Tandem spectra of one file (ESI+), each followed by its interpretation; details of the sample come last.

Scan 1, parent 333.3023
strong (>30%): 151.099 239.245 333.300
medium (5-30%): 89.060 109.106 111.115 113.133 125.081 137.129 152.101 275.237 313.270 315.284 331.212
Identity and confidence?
The ion is C19H41O4+. A better scan would help confirm this. Much of the strong signal is not assigned to this ion. Retention 7.1 min.

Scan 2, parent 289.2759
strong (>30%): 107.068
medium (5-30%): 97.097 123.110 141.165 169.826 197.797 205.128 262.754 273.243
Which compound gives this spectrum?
The ion is C17H37O3+. A better scan would help confirm this. Much of the strong signal is not assigned to this ion. Retention 7.1 min.

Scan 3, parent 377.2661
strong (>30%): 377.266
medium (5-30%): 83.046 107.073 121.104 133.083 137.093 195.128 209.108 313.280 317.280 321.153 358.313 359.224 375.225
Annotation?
The ion is C21H38NaO4+. Another ion of the same compound would help confirm this. Retention 7.1 min.

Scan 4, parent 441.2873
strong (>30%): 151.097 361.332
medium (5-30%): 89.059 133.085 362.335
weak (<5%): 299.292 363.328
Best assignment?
[M+H]+ of C21H44O7S; a weak lead is 2-[2-(2-pentadecoxyethoxy)ethoxy]ethyl hydrogen sulfate, CCCCCCCCCCCCCCCOCCOCCOCCOS(=O)(=O)O or something close to it. Likely class: Organic sulfuric acids and derivatives. Retention 7.2 min.
Assigned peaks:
- m/z 361.332 C21H45O4+ (loss of SO3)
- m/z 151.097 C6H15O4+
- m/z 133.085 C6H13O3+
- m/z 89.059 C4H9O2+
Structure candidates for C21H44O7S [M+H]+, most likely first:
- 2-[2-(2-pentadecoxyethoxy)ethoxy]ethyl hydrogen sulfate, CCCCCCCCCCCCCCCOCCOCCOCCOS(=O)(=O)O (0.63)
- none of these (0.37)

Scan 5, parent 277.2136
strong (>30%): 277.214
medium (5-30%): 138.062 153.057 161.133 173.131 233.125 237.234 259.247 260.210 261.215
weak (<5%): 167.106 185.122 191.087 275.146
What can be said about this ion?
Ion formula probably C18H29O2+. A better scan would help confirm this. Retention 7.2 min.

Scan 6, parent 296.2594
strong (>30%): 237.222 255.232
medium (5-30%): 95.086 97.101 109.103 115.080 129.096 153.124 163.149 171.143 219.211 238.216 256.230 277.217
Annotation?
Ion formula probably C18H34NO2+. Another ion of the same compound would help confirm this. Retention 7.2 min.
Assigned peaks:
- m/z 255.232 C16H31O2+ (loss of C2H3N)
- m/z 238.216 C15H28NO+ (loss of C3H6O)
- m/z 237.222 C16H29O+ (loss of C2H5NO)
- m/z 219.211 C16H27+ (loss of C2H7NO2)
- m/z 163.149 C12H19+
- m/z 97.101 C7H13+
- m/z 95.086 C7H11+

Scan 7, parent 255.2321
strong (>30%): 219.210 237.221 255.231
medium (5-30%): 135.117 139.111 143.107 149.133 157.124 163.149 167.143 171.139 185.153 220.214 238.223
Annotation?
C16H31O2+; most likely C16H30O2 as [M+H]+. No structure assigned. Retention 7.2 min.
Assigned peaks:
- m/z 255.231 C16H31O2+ precursor
- m/z 237.221 C16H29O+ (loss of H2O)
- m/z 219.210 C16H27+ (loss of 2 H2O)
- m/z 185.153 C11H21O2+ (loss of C5H10)
- m/z 171.139 C10H19O2+ (loss of C6H12)
- m/z 167.143 C11H19O+ (loss of C5H12O)
- m/z 143.107 C8H15O2+
- m/z 139.111 C9H15O+
- m/z 135.117 C10H15+

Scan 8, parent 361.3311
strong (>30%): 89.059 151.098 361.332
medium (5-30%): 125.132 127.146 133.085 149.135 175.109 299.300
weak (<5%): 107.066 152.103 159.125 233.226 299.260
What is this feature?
The ion is C21H45O4+. A better scan would help confirm this. Retention 7.2 min.

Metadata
Species: Homo sapiens
Acquired on: maXis
Preparation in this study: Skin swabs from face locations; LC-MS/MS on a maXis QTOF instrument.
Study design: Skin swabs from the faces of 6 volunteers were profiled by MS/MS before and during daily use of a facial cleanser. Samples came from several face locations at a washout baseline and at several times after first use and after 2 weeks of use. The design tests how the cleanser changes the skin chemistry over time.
Sample metadata: time: day 14, 24 hours after use; material: facial skin swab; treatment: Colgate facial cleanser
Study: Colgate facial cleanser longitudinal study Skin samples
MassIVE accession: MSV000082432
